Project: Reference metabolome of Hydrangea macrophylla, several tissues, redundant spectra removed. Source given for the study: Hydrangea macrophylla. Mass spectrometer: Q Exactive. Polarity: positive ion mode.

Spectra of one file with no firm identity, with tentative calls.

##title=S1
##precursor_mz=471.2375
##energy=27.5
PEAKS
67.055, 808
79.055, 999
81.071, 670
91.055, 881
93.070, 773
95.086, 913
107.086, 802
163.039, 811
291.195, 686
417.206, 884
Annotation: Neutral losses: 3 H2O to 417.206. Main product ions: 163.039 C9H7O3+, 107.086 C8H11+, 95.086 C7H11+, 91.055 C7H7+, 79.055 C6H7+, 67.055 C5H7+. Ion formula probably C27H35O7+. Estimated probability 0.90.

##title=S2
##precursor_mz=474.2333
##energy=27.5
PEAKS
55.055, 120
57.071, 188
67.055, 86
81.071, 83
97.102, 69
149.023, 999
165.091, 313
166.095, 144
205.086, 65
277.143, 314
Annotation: Fragment formulas: 277.143 C16H21O4+, 165.091 C10H13O2+, 149.023 C8H5O3+. Ion C22H36NO10+, likely [M+NH4]+ of C22H32O10; structure open. Estimated probability 0.76.

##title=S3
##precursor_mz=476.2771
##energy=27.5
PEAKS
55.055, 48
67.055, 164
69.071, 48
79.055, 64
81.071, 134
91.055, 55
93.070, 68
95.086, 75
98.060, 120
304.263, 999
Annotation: Peaks explained: 304.263 C20H34NO+, 98.060 C5H8NO+, 81.071 C6H9+, 67.055 C5H7+. Tentatively GP-NAE 18:3, CCC=CCC=CCC=CCCCCCCCC(=O)NCCOP(=O)(O)OCC(O)CO or a related isomer (C23H42NO7P, [M+H]+). Likely class: Glycerophospholipids. Estimated probability 0.70.
Chance of each structure for C23H42NO7P [M+H]+: GP-NAE 18:3, CCC=CCC=CCC=CCCCCCCCC(=O)NCCOP(=O)(O)OCC(O)CO, p=70%; something else, p=30%

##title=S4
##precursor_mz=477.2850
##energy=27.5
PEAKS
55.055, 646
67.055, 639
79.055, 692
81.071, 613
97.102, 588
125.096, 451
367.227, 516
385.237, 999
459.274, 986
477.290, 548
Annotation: Low-mass fragments fit 125.096 C8H13O+, 97.102 C7H13+. Formula: undetermined. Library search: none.

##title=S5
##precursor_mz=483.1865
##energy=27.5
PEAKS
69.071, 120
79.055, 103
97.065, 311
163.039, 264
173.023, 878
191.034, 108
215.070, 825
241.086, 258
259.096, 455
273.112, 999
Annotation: Ion C23H31O11+, likely [M+H]+ of C23H30O11; structure open. Estimated probability 0.75.

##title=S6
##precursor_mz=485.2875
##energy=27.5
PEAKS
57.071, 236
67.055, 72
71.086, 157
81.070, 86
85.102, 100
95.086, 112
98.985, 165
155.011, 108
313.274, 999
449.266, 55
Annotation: Tentatively the lipid LPG 16:0 (C22H45O9P, [M+H]+). Estimated probability 0.67.

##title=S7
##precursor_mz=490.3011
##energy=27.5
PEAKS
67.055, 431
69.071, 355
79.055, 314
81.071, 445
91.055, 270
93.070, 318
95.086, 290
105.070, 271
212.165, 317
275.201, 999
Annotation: Main product ions: 81.071 C6H9+, 67.055 C5H7+. Ion formula probably C24H44NO9+. Estimated probability 0.64.

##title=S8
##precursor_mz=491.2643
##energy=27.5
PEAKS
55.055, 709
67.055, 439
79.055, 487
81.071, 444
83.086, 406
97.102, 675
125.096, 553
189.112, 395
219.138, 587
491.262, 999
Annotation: Low-mass fragments fit 125.096 C8H13O+, 97.102 C7H13+, 83.086 C6H11+. Formula: undetermined. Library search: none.

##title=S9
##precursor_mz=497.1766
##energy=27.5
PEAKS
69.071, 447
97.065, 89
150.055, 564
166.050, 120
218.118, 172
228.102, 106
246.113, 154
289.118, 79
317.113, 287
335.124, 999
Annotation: Neutral losses: C6H10O5 to 335.124, C6H12O6 to 317.113. Ion C22H29N2O11+, likely [M+H]+ of C22H28N2O11; structure open. Estimated probability 0.71.

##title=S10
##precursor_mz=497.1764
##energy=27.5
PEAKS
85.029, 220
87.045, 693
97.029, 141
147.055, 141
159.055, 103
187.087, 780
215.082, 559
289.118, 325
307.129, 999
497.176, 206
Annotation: Fragments: 307.129 C15H19N2O5+, 289.118 C15H17N2O4+, 215.082 C12H11N2O2+, 187.087 C11H11N2O+, 87.045 C4H7O2+, 85.029 C4H5O2+. Ion formula probably C22H29N2O11+. Estimated probability 0.57.

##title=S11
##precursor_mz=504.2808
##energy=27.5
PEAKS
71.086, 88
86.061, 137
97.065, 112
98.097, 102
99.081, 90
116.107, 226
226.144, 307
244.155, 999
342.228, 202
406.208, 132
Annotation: Ion formula probably C24H42NO10+. Estimated probability 0.81.

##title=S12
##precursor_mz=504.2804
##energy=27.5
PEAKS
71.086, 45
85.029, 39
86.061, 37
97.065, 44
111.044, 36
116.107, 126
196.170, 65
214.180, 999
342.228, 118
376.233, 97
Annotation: Neutral losses: C6H10O5 to 342.228. Fragments: 342.228 C18H32NO5+, 214.180 C12H24NO2+, 116.107 C6H14NO+. Ion formula probably C24H42NO10+. Estimated probability 0.75.

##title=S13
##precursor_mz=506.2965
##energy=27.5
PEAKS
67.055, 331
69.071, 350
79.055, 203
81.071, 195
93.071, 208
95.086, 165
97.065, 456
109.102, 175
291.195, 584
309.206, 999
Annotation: Low-mass fragments fit 97.065 C6H9O+, 93.071 C7H9+, 79.055 C6H7+. Candidate ion formulas, none certain: C24H44NO10+, score 0.40. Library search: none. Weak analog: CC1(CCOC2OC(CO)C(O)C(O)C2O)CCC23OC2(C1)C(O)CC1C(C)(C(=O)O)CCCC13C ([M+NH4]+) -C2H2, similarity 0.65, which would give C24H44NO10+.

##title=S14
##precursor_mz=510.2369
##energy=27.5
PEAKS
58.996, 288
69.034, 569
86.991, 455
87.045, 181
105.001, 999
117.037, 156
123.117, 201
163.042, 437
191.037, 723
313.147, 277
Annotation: Low-mass fragments fit 123.117 C9H15+, 87.045 C4H7O2+. Formula: undetermined. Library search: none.

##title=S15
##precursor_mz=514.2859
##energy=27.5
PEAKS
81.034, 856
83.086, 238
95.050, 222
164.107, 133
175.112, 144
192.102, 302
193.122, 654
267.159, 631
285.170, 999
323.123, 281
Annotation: Ion formula C22H44NO12+; adduct and structure open. Estimated probability 0.96.

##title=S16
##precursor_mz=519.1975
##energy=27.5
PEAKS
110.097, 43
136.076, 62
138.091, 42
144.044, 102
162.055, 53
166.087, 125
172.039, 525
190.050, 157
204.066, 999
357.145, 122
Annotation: Neutral losses: C6H10O5 to 357.145. Candidate ion formulas, none certain: C25H31N2O10+, score 0.77. Assuming C25H31N2O10+: assigned ions: 204.066 C11H10NO3+, 172.039 C10H6NO2+. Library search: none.

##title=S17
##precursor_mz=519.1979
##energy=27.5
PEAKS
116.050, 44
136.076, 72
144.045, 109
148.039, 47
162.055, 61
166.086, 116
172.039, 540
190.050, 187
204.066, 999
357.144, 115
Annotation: Low-mass fragments fit 136.076 C8H10NO+. Candidate ion formulas, none certain: C25H31N2O10+, score 0.44. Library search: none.

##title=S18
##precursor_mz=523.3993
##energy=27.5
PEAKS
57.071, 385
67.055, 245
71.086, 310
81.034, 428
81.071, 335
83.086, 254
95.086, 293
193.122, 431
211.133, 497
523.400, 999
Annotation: Ion formula probably C31H55O6+. Estimated probability 0.81.

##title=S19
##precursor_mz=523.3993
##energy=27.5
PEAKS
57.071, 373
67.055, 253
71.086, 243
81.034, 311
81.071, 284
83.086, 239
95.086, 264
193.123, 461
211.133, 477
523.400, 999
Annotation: Main product ions: 211.133 C12H19O3+, 193.123 C12H17O2+, 57.071 C4H9+. Ion formula probably C31H55O6+. Estimated probability 0.81.

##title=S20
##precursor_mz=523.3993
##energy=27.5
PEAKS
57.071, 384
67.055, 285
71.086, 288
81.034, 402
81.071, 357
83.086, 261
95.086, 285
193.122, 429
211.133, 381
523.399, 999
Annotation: Ion formula probably C31H55O6+. Estimated probability 0.81.

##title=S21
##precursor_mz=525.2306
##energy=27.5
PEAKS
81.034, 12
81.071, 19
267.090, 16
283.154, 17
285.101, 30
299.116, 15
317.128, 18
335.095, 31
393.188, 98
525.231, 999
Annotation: Peaks explained: 393.188 C19H30NaO7+, 335.095 C11H20NaO10+, 81.071 C6H9+. Ion formula probably C24H38NaO11+. Estimated probability 0.55.

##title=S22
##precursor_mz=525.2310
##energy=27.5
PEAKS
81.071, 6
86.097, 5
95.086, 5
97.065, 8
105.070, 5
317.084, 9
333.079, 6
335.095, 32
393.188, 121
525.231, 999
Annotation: Main product ions: 393.188 C19H30NaO7+, 335.095 C11H20NaO10+, 317.084 C11H18NaO9+. Ion C24H38NaO11+, likely [M+Na]+ of C24H38O11; structure open. Estimated probability 0.77.
Chance of each structure for C24H38O11 [M+Na]+: CC1=C(C=CC(C)OC2OC(COC3OCC(O)C(O)C3O)C(O)C(O)C2O)C(C)(C)CC(=O)C1, p=14%; CC1=CC(=O)CC(C)(C)C1C=CC(C)OC1OC(COC2OC(CO)C(O)C2O)C(O)C(O)C1O, p=4%; CC(=O)C=CC1=C(C)CC(OC2OC(COC3OCC(O)(CO)C3O)C(O)C(O)C2O)CC1(C)C, p=3%; something else, p=79%

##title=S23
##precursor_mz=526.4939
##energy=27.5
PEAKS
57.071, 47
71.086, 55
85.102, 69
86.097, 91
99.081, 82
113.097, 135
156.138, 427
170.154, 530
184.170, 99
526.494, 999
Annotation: Low-mass fragments fit 170.154 C10H20NO+, 156.138 C9H18NO+, 113.097 C7H13O+. Candidate ion formulas, none certain: C31H64N3O3+, score 0.39. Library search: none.

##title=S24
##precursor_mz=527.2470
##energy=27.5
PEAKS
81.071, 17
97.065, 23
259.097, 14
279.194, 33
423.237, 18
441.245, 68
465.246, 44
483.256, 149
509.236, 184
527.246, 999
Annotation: Peaks explained: 509.236 C24H38NaO10+, 465.246 C23H38NaO8+. Ion C24H40NaO11+, likely [M+Na]+ of C24H40O11; structure open. Estimated probability 0.84.

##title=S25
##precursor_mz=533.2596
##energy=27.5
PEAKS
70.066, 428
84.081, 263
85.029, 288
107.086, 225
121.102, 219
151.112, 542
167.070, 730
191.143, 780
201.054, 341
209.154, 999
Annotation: Neutral losses: C12H20O10 to 209.154. Low-mass fragments fit 151.112 C10H15O+, 85.029 C4H5O2+, 84.081 C5H10N+. Formula: undetermined. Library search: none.

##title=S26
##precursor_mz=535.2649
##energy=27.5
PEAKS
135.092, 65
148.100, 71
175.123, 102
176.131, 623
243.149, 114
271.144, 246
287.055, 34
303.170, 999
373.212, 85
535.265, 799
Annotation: Low-mass fragments fit 135.092 C8H11N2+. Candidate ion formulas, none certain: C27H39N2O9+, score 0.65. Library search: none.

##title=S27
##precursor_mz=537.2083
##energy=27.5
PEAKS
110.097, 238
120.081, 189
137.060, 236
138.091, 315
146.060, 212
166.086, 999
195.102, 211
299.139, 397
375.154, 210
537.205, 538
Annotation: Low-mass fragments fit 146.060 C9H8NO+, 138.091 C8H12NO+, 110.097 C7H12N+. Candidate ion formulas, none certain: C26H37N2O6S2+, score 0.08. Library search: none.

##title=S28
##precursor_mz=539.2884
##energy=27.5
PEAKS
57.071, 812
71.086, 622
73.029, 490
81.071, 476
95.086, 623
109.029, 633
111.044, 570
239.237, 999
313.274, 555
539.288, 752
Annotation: Low-mass fragments fit 111.044 C6H7O2+, 109.029 C6H5O2+, 95.086 C7H11+. Formula: undetermined. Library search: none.

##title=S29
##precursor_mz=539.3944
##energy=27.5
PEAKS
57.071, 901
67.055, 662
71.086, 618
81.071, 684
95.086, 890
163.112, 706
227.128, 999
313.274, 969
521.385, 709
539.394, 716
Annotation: Neutral losses: H2O to 521.385. Ion formula probably C31H55O7+.

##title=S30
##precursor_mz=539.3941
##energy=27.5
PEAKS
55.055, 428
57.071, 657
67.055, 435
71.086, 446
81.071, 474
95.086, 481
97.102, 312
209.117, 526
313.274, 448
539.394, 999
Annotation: Ion formula probably C31H55O7+.
